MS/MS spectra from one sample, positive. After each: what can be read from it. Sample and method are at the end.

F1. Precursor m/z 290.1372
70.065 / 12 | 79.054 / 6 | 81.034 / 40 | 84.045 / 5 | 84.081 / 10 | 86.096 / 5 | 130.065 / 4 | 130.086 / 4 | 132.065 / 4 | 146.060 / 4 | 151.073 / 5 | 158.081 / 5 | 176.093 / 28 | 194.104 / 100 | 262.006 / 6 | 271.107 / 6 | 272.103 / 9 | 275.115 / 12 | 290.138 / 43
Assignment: Best ion formula, uncertain: C16H20NO4+. This scan alone may not settle the call. Eluted at 0.9 min.

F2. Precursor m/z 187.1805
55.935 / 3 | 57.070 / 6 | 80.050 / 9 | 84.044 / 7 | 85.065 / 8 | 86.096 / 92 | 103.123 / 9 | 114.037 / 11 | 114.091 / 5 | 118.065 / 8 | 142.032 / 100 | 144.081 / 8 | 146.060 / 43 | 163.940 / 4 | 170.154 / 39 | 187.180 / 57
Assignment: Ion C10H23N2O+, likely [M+H]+ of C10H22N2O; structure open. Eluted at 0.9 min.

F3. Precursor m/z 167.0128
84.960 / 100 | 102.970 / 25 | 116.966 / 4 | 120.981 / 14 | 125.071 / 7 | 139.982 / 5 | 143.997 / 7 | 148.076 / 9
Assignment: Likely inorganic or metal-containing ion. Eluted at 0.9 min.

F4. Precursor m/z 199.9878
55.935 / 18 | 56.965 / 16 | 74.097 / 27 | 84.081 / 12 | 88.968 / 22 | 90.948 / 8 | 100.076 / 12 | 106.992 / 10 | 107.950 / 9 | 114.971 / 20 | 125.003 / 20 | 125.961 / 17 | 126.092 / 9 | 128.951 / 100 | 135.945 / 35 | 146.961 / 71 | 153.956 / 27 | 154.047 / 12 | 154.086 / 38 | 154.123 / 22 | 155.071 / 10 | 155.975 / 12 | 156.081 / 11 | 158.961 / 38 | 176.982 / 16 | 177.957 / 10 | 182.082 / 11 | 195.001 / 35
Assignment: Likely inorganic or metal-containing ion. Eluted at 1.0 min.

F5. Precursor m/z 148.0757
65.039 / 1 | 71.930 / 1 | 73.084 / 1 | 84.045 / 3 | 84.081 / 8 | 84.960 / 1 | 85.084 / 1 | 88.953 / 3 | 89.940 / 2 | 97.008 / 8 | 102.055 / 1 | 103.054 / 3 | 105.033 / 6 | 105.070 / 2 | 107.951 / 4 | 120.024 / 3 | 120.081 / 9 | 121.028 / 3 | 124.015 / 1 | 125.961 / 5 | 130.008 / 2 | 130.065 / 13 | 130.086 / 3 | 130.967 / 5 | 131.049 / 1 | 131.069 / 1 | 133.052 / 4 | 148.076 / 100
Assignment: Ion C9H10NO+, likely [M+H]+ of C9H9NO; structure open. Eluted at 1.0 min.

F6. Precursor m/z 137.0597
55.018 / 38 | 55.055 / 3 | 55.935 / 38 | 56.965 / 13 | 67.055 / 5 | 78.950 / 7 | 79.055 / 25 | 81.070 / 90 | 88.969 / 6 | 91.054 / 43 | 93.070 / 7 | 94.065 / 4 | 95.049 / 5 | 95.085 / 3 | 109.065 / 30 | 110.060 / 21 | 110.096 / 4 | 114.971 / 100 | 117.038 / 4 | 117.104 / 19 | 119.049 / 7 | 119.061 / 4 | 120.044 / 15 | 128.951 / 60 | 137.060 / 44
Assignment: The ion is C8H9O2+. Eluted at 1.0 min.

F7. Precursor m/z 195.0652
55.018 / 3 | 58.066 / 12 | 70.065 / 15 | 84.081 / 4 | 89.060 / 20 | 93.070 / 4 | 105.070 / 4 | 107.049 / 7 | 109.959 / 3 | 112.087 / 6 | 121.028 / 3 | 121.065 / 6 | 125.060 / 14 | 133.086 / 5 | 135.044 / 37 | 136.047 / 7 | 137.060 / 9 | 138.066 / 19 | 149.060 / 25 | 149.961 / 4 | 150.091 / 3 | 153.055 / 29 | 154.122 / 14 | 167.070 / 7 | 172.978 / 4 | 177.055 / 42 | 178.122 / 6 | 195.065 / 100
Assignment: Losses from the precursor: H2O to 177.055, C2H2O to 153.055, CH2O2 to 149.060, C2H4O2 to 135.044. Small ions: 153.055 C8H9O3+, 138.066 C6H8N3O+, 125.060 C7H9O2+, 112.087 C5H10N3+, 105.070 C8H9+, 93.070 C7H9+, 89.060 C4H9O2+, 58.066 C3H8N+, 55.018 C3H3O+. Often a marker: 89.060 (polyethylene glycol unit); isomers are possible. Eluted at 1.0 min.

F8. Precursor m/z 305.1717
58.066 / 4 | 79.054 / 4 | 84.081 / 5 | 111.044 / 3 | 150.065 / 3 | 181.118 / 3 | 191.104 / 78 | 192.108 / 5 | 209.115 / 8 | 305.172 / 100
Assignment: Small ions: 84.081 C5H10N+, 58.066 C3H8N+. Eluted at 1.0 min.

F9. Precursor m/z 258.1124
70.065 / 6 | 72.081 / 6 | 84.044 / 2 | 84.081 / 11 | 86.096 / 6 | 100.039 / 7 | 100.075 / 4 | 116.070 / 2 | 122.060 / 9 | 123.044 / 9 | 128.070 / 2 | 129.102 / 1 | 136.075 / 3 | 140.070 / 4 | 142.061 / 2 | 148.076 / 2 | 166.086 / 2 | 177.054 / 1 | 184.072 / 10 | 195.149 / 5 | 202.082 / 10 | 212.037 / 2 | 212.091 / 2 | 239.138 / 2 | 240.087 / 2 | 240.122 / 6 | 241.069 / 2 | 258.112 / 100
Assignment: Small ions: 129.102 C6H13N2O+, 100.039 C4H6NO2+, 86.096 C5H12N+, 84.081 C5H10N+, 84.044 C4H6NO+, 72.081 C4H10N+, 70.065 C4H8N+. Often a marker: 84.081 (lysine or pipecolate immonium), 84.044 (glutamate or glutamine fragment), 70.065 (proline immonium); isomers are possible. Eluted at 1.0 min.

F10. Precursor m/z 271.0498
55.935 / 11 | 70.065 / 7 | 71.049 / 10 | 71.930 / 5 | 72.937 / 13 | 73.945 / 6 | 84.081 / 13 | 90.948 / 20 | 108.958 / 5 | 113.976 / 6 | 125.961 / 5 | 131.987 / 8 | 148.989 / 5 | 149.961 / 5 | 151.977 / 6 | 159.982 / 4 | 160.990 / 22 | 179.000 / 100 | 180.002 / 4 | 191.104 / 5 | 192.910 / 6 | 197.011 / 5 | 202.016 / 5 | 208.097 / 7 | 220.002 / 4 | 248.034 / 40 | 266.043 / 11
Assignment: Probably not a sample metabolite as such: iron adduct ion, FeC10H17NO4+. Eluted at 1.0 min.

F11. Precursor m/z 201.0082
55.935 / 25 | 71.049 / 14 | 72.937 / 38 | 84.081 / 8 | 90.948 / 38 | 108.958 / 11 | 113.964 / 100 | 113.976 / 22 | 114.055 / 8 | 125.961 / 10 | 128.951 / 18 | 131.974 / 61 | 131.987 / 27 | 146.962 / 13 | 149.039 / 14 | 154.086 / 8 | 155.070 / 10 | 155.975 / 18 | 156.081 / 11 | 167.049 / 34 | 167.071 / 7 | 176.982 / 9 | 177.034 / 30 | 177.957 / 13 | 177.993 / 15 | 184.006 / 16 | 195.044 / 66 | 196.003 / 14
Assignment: Likely inorganic or metal-containing ion. Eluted at 1.0 min.

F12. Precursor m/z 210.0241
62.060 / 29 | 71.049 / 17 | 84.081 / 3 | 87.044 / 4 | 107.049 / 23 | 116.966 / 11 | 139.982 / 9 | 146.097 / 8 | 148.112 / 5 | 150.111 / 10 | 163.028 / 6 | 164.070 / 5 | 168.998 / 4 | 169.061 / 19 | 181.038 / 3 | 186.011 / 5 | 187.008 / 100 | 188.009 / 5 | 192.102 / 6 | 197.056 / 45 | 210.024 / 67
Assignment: Not annotated. Eluted at 1.0 min.

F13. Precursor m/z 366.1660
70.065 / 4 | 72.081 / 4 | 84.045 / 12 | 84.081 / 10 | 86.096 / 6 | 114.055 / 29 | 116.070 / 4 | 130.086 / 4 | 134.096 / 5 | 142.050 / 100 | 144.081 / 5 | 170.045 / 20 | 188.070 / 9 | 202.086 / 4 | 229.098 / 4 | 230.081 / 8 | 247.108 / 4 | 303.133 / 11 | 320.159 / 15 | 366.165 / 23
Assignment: Ion C17H24N3O6+, likely [M+H]+ of C17H23N3O6; structure open. This scan alone may not settle the call. Eluted at 1.0 min.
Assigned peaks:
84.045 C4H6NO+
84.081 C5H10N+
86.096 C5H12N+
114.055 C5H8NO2+
130.086 C6H12NO2+
134.096 C9H12N+
142.050 C6H8NO3+
144.081 C10H10N+
170.045 C7H8NO4+
188.070 C11H10NO2+
202.086 C12H12NO2+
229.098 C13H13N2O2+
230.081 C13H12NO3+
247.108 C13H15N2O3+
303.133 C16H19N2O4+
320.159 C16H22N3O4+
366.165 precursor

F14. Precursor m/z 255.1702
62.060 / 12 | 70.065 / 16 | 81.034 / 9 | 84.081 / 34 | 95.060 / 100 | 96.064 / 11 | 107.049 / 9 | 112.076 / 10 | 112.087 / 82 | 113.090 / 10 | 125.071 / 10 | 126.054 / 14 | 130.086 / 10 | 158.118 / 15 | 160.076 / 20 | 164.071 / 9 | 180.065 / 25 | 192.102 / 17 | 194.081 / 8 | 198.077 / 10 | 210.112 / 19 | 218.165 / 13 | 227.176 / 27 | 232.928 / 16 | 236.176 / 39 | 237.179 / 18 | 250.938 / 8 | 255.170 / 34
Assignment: Best ion formula, uncertain: C13H23N2O3+. This ion alone may not settle the call. Eluted at 1.0 min.
Assigned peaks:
62.060 C2H8NO+
70.065 C4H8N+
81.034 C5H5O+
84.081 C5H10N+
95.060 C5H7N2+
107.049 C7H7O+
112.076 C6H10NO+
125.071 C6H9N2O+
126.054 C6H8NO2+
130.086 C6H12NO2+
158.118 C8H16NO2+
160.076 C10H10NO+
192.102 C11H14NO2+
210.112 C11H16NO3+
227.176 C12H23N2O2+
255.170 precursor

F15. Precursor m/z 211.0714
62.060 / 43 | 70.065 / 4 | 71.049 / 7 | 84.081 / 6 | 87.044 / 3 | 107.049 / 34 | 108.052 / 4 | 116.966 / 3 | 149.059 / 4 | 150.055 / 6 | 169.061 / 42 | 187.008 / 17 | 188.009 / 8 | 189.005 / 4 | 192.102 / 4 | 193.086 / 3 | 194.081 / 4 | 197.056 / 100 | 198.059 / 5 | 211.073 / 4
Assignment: Ion C9H11N2O4+, likely [M+H]+ of C9H10N2O4; structure open. Eluted at 1.1 min.
Assigned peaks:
70.065 C4H8N+
71.049 C4H7O+
107.049 C7H7O+
150.055 C8H8NO2+
169.061 C7H9N2O3+
197.056 C8H9N2O4+
211.073 precursor

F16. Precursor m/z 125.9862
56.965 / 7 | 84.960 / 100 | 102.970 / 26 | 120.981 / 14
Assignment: Probably not a sample metabolite as such: calcium adduct ion, CaC3H4NO2+. Eluted at 1.1 min.

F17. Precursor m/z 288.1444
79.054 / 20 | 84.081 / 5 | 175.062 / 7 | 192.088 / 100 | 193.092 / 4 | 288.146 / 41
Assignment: Best ion formula, uncertain: C14H18N5O2+. Eluted at 1.1 min.
Assigned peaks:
79.054 C6H7+
84.081 C5H10N+
175.062 C8H7N4O+
192.088 C8H10N5O+
288.146 precursor

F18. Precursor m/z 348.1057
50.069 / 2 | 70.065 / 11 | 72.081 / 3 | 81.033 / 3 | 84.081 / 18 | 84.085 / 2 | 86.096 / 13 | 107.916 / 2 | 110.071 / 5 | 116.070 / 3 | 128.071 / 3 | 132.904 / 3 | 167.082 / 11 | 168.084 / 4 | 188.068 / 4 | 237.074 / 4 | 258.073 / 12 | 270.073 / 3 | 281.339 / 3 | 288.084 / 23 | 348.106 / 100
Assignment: Ion C15H19NNaO7+, likely [M+Na]+ of C15H19NO7; structure open. This ion alone may not settle the call. Eluted at 1.1 min.
Assigned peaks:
70.065 C4H8N+
72.081 C4H10N+
81.033 C5H5O+
84.081 C5H10N+
86.096 C5H12N+
116.070 C5H10NO2+
128.071 C6H10NO2+
188.068 C9H11NNaO2+
237.074 C10H14NaO5+
258.073 C12H13NNaO4+
270.073 C13H13NNaO4+
288.084 C13H15NNaO5+
348.106 precursor

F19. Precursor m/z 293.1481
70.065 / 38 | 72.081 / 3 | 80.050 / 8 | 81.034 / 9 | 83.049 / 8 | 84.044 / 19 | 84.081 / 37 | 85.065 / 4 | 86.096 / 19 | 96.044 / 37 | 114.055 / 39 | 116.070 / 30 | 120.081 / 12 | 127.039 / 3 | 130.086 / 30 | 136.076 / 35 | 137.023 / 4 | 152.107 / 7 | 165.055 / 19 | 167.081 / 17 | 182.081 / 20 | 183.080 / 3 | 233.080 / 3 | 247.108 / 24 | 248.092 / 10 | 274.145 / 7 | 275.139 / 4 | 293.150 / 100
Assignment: Best ion formula, uncertain: C15H21N2O4+. Eluted at 1.1 min.
Assigned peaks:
70.065 C4H8N+
72.081 C4H10N+
80.050 C5H6N+
81.034 C5H5O+
83.049 C5H7O+
84.044 C4H6NO+
84.081 C5H10N+
85.065 C5H9O+
86.096 C5H12N+
96.044 C5H6NO+
114.055 C5H8NO2+
116.070 C5H10NO2+
120.081 C8H10N+
127.039 C6H7O3+
130.086 C6H12NO2+
136.076 C8H10NO+
137.023 C7H5O3+
152.107 C9H14NO+
165.055 C9H9O3+
167.081 C8H11N2O2+
182.081 C9H12NO3+
183.080 C13H11O+
233.080 C13H13O4+
247.108 C13H15N2O3+
248.092 C13H14NO4+
275.139 C15H19N2O3+
293.150 precursor

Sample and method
Sample origin: Homo sapiens
MS platform: Q Exactive
Study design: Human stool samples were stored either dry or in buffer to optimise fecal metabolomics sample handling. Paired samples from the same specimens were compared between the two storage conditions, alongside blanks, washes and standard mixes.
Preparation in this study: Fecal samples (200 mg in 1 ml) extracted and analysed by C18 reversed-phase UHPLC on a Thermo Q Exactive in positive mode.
Sample: treatment: stored dry (no buffer); material: stool; method: C18 RP UHPLC positive, Q Exactive
Dataset: Neurogerm Core buffer-stored samples.
